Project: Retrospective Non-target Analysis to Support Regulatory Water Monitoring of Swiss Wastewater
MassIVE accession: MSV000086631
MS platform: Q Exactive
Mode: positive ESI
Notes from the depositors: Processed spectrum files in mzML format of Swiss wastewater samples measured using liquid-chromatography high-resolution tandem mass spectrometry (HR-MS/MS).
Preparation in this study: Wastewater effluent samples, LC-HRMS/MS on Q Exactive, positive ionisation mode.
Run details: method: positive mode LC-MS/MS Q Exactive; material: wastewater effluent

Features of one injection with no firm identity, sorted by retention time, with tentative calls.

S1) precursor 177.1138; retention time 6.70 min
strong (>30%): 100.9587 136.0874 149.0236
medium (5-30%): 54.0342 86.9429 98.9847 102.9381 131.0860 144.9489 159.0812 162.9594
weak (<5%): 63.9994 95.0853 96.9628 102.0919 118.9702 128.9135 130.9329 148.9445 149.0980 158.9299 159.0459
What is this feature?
Ion formula probably C9H13N4+. Much of the strong signal is not assigned to this ion.

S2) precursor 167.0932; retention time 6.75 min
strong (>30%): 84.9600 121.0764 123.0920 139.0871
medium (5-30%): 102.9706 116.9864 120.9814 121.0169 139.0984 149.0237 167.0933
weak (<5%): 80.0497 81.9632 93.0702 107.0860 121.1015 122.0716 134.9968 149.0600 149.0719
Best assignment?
Ion formula probably C7H11N4O+.

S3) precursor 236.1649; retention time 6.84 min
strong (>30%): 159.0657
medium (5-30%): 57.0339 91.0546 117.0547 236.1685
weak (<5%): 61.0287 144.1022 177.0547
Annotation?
Ion formula C14H22NO2+; adduct and structure open. This scan alone may not settle the call. Much of the strong signal is not assigned to this ion.

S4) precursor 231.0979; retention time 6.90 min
strong (>30%): 84.0810 [C5H10N+] 126.0916 [C7H12NO+] 127.0868 [C6H11N2O+] 128.9537 130.0865 [C6H12NO2+] 141.0012 158.0277
medium (5-30%): 60.0810 [C3H10N+] 66.0185 70.0659 [C4H8N+] 79.8907 83.0605 [C4H7N2+] 86.0963 [C5H12N+] 130.0782 154.0868 [C8H12NO2+] 217.0397
Identity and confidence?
Ion formula C9H15N2O5+; adduct and structure open. This scan alone may not settle the call.

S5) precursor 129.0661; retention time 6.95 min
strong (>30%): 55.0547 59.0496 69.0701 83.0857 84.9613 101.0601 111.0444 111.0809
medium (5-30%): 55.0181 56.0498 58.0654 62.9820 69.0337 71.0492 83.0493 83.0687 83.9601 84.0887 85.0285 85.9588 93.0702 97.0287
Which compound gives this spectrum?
Ion formula C5H9N2O2+; adduct and structure open.

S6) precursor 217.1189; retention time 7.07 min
strong (>30%): 111.0444 [C6H7O2+] 155.0708 [C8H11O3+] 173.0813 [C8H13O4+]
medium (5-30%): 55.0547 [C4H7+] 83.0494 [C5H7O+] 89.0601 [C4H9O2+] 101.0600 [C5H9O2+] 129.0549 [C6H9O3+] 158.0822 [C7H12NO3+] 199.0977
weak (<5%): 83.0856 85.0650 89.0236 [C3H5O3+] 90.9774 97.1017 [C7H13+] 107.0860 [C8H11+] 125.0966 [C8H13O+] 126.9547 127.0755 [C7H11O2+] 130.0323 170.9813 188.9923
Annotation?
Ion formula probably C9H17N2O4+. This spectrum alone may not be enough to confirm it.
Ranked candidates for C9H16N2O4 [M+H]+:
0.45 prolylthreonine, CC(O)C(NC(=O)C1CCCN1)C(=O)O
0.55 none of these

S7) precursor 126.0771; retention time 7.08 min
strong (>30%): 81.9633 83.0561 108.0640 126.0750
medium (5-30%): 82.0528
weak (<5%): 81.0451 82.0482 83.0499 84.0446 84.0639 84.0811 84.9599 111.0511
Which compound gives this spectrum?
Small ions: 84.0811 C5H10N+. No confident formula. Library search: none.

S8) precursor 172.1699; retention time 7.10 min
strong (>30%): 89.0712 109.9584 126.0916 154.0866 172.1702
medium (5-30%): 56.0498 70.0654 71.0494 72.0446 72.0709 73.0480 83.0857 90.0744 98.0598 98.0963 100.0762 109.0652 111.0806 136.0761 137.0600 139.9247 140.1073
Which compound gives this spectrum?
Likely formula C10H21NO ([M+H]+, ion C10H22NO+).
